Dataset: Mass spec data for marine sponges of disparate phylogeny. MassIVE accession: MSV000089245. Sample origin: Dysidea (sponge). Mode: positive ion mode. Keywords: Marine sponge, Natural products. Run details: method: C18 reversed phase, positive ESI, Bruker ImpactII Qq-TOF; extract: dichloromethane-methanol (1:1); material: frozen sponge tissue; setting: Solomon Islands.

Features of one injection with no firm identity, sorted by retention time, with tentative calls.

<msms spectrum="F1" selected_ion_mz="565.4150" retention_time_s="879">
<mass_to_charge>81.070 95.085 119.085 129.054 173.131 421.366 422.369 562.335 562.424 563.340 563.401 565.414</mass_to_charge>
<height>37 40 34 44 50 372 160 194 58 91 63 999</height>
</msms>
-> Low-mass fragments fit 119.085 C9H11+, 95.085 C7H11+, 81.070 C6H9+.

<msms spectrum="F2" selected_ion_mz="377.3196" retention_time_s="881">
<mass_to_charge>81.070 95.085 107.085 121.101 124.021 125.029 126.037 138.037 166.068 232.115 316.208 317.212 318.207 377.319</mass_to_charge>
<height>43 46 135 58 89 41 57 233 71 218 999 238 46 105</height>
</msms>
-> Low-mass fragments fit 107.085 C8H11+.

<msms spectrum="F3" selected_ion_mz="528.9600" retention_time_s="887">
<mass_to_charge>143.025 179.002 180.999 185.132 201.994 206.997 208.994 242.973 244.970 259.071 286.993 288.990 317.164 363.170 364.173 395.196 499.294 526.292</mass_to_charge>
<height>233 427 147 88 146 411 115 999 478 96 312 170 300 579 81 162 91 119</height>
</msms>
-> Ion C17H23Cl6N2O2S+, likely [M+H]+ of C17H22Cl6N2O2S; structure open.

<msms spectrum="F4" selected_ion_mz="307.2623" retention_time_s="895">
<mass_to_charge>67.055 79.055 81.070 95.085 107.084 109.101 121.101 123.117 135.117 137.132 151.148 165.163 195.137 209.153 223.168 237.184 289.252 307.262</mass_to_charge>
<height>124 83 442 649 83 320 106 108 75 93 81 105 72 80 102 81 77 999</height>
<assignment>"C5H7+" "C6H7+" "C6H9+" "C7H11+" "" "C8H13+" "" "C9H15+" "" "C10H17+" "C11H19+" "C12H21+" "" "C13H21O2+ (C7H14 lost)" "" "C15H25O2+ (C5H10 lost)" "C20H33O+ (H2O lost)" "C20H35O2+ precursor"</assignment>
</msms>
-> Ion C20H35O2+, likely [M+H]+ of C20H34O2; structure open. Confidence 0.80.

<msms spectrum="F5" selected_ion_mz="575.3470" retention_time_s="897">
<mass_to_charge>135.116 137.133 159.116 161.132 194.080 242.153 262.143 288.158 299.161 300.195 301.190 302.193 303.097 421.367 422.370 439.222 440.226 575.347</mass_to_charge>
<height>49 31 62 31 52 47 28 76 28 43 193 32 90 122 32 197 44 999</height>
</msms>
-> Low-mass fragments fit 161.132 C12H17+, 159.116 C12H15+, 137.133 C10H17+.

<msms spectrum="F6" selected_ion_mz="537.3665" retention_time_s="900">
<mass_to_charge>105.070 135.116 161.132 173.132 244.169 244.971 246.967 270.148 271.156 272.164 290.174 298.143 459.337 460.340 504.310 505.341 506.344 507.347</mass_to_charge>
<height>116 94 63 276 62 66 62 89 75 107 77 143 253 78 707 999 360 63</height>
<assignment>"C8H9+" "" "C12H17+" "C13H17+" "C16H22NO+" "" "" "C17H20NO2+" "" "C17H22NO2+" "C17H24NO3+" "C18H20NO3+" "C31H43N2O+ (C2H6O3 lost)" "" "" "C32H45N2O3+ (CH4O lost)" "" ""</assignment>
</msms>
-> Ion C33H49N2O4+, likely [M+H]+ of C33H48N2O4; structure open. This scan alone may not settle the call. Confidence 0.79.

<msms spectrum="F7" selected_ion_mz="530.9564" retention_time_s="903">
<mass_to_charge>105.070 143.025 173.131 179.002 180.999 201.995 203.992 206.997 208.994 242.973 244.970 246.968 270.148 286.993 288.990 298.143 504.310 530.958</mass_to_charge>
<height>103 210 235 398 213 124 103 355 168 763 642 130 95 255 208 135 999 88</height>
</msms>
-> Low-mass fragments fit 105.070 C8H9+.

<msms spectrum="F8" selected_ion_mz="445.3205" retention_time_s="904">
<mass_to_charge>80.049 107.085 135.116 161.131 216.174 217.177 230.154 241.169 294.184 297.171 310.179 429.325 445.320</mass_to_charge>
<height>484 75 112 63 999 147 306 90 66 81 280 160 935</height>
<assignment>"C5H6N+" "C8H11+" "" "C12H17+" "C15H22N+" "" "C15H20NO+" "C16H21N2+" "" "" "" "" "C30H41N2O+ precursor"</assignment>
</msms>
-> Ion formula probably C30H41N2O+. Confidence 0.51.

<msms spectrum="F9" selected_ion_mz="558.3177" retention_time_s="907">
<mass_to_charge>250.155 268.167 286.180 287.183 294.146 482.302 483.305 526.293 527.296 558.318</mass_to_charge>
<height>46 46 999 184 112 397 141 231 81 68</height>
<assignment>"" "C16H23NNaO+" "C18H24NO2+" "" "C17H21NNaO2+" "C31H41NNaO2+ (C2H4O3 lost)" "" "C32H41NNaO4+ (CH4O lost)" "" "C33H45NNaO5+ precursor"</assignment>
</msms>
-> Ion C33H45NNaO5+, likely [M+Na]+ of C33H45NO5; structure open. Another ion of the same compound would help confirm this. Confidence 0.73.

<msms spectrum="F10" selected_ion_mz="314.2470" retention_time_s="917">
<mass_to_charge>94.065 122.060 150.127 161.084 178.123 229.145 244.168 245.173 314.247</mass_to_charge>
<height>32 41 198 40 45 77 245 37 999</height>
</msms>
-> Ion C21H32NO+, likely [M+H]+ of C21H31NO; structure open.

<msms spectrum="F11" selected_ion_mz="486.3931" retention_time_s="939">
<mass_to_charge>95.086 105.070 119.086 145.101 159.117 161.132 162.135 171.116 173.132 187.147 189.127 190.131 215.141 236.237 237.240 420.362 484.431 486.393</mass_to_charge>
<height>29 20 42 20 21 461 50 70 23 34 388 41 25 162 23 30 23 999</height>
<assignment>"C7H11+" "C8H9+" "C9H11+" "C11H13+" "C12H15+" "C12H17+" "" "C13H15+" "C13H17+" "C14H19+" "C13H17O+" "" "" "C16H30N+" "" "C30H46N+ (CH6O3 lost)" "" "C31H52NO3+ precursor"</assignment>
</msms>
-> Ion formula probably C31H52NO3+. Confidence 0.65.

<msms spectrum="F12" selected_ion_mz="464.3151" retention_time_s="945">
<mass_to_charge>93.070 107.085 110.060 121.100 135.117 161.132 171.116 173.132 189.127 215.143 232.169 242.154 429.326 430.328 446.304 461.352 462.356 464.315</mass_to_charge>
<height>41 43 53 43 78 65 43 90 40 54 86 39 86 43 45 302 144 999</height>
<assignment>"C7H9+" "C8H11+" "C6H8NO+" "" "" "C12H17+" "C13H15+" "C13H17+" "C13H17O+" "C15H19O+" "C15H22NO+" "C16H20NO+" "" "" "C30H40NO2+ (H2O lost)" "" "" "C30H42NO3+ precursor"</assignment>
</msms>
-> Ion C30H42NO3+, likely [M+H]+ of C30H41NO3; structure open. Confidence 0.87.

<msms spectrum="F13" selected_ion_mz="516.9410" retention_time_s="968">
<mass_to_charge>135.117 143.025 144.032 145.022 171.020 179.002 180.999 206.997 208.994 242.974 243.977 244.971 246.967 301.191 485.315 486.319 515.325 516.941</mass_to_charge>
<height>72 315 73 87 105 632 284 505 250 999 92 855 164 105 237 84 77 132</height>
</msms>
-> Not annotated.

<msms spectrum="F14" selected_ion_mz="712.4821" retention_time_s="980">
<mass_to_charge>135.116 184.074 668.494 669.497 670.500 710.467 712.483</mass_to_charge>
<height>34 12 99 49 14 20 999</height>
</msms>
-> Precursor loses CO2 to 668.494.

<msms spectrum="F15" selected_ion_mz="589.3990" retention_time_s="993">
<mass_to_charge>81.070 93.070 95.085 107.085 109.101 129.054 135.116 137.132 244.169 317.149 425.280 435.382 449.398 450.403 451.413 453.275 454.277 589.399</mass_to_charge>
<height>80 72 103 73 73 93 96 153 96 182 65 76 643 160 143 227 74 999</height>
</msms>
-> Low-mass fragments fit 137.132 C10H17+, 129.054 C6H9O3+, 109.101 C8H13+, 107.085 C8H11+, 95.085 C7H11+, 93.070 C7H9+, 81.070 C6H9+.

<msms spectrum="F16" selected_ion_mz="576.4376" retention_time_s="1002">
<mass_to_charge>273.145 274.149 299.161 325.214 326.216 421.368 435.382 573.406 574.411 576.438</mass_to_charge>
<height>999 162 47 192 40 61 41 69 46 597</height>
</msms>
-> Candidate ion formulas, none certain: C31H63NO6P+ (score 0.70, explains 75%). If right, neutral C31H62NO6P, [M+H]+. Under C31H63NO6P+: fragments: 435.382 C28H51O3+, 421.368 C27H49O3+, 325.214 C15H34O5P+, 299.161 C12H28O6P+, 273.145 C10H26O6P+.

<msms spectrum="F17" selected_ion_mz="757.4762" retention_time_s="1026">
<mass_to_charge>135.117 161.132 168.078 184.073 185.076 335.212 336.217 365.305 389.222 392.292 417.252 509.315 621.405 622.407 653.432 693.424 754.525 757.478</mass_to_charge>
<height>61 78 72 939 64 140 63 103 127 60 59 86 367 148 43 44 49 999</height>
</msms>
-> Low-mass fragments fit 161.132 C12H17+. Candidate ion formulas, none certain: C46H65N2O7+ (score 0.09, explains 90%).

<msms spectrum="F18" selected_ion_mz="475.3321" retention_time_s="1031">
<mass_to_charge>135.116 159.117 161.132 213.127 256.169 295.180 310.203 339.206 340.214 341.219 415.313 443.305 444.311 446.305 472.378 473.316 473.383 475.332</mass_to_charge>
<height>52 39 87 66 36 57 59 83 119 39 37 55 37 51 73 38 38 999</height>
<assignment>"" "C12H15+" "C12H17+" "C15H17O+" "C17H22NO+" "C19H23N2O+" "" "C21H27N2O2+" "C21H28N2O2+•" "" "" "C30H39N2O+ (CH4O lost)" "" "C30H40NO2+ (CH3N lost)" "" "" "" "C31H43N2O2+ precursor"</assignment>
</msms>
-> Ion formula probably C31H43N2O2+. Confidence 0.51.

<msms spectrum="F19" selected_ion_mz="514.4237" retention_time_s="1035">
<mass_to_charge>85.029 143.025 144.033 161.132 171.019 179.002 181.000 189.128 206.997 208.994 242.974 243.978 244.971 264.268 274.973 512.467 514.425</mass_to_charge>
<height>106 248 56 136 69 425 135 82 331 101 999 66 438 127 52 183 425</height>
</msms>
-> Low-mass fragments fit 161.132 C12H17+, 85.029 C4H5O2+.

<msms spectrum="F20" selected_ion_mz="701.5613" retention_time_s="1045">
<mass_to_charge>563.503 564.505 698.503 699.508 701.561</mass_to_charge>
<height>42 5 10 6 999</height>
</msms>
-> Ion formula probably C44H78O4P+.

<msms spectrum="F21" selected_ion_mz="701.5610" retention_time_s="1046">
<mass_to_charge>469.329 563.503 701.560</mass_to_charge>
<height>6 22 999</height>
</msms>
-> Ion formula probably C44H78O4P+. This scan alone may not settle the call.

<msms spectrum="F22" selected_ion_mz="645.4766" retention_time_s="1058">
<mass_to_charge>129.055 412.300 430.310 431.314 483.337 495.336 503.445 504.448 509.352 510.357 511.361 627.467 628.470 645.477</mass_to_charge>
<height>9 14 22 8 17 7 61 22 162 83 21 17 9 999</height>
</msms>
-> Precursor loses H2O to 627.467. Low-mass fragments fit 129.055 C6H9O3+.

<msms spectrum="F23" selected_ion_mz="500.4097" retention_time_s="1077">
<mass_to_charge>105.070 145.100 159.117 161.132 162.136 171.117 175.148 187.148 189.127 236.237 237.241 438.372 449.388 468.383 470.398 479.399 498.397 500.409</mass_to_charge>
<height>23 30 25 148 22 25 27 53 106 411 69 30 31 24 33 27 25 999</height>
<assignment>"C8H9+" "C11H13+" "C12H15+" "C12H17+" "" "C13H15+" "C13H19+" "C14H19+" "C13H17O+" "C16H30N+" "" "C30H48NO+ (C2H6O2 lost)" "" "C31H50NO2+ (CH4O lost)" "C31H52NO2+ (CH2O lost)" "" "" "C32H54NO3+ precursor"</assignment>
</msms>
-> Ion formula probably C32H54NO3+. This scan alone may not settle the call. Confidence 0.67.

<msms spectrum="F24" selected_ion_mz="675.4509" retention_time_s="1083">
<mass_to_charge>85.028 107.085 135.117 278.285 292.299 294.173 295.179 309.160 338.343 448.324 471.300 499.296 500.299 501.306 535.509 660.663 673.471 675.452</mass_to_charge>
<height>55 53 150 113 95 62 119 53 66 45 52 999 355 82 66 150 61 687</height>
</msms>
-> Low-mass fragments fit 107.085 C8H11+, 85.028 C4H5O2+.

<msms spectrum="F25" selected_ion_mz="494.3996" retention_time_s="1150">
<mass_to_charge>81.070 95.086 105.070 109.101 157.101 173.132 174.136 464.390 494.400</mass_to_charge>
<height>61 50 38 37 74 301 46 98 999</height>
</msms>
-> Precursor loses CH2O to 464.390. Low-mass fragments fit 173.132 C13H17+, 157.101 C12H13+, 109.101 C8H13+, 105.070 C8H9+, 81.070 C6H9+. Candidate ion formulas, none certain: C33H52NO2+ (score 0.44, explains 80%).

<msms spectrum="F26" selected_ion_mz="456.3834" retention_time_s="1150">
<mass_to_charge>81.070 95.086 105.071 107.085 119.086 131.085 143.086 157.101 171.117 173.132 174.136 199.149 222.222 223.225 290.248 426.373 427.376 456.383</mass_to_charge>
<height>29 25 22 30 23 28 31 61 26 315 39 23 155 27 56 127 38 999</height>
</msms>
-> Precursor loses CH2O to 426.373. Candidate ion formulas, none certain: C30H50NO2+ (score 0.83, explains 83%). If right, neutral C30H49NO2, [M+H]+. Under C30H50NO2+: fragments: 426.373 C29H48NO+, 290.248 C19H32NO+, 222.222 C15H28N+, 199.149 C15H19+, 173.132 C13H17+, 171.117 C13H15+, 157.101 C12H13+, 143.086 C11H11+, 131.085 C10H11+, 119.086 C9H11+, 107.085 C8H11+, 105.071 C8H9+, 95.086 C7H11+, 81.070 C6H9+.

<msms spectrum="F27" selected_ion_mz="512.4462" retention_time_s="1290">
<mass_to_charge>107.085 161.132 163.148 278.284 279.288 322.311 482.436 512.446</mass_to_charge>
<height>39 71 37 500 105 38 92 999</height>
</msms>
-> Precursor loses CH2O to 482.436. Candidate ion formulas, none certain: C34H58NO2+ (score 0.76, explains 85%). If right, neutral C34H57NO2, [M+H]+. Under C34H58NO2+: main product ions: 482.436 C33H56NO+, 322.311 C21H40NO+, 278.284 C19H36N+, 163.148 C12H19+, 161.132 C12H17+, 107.085 C8H11+.
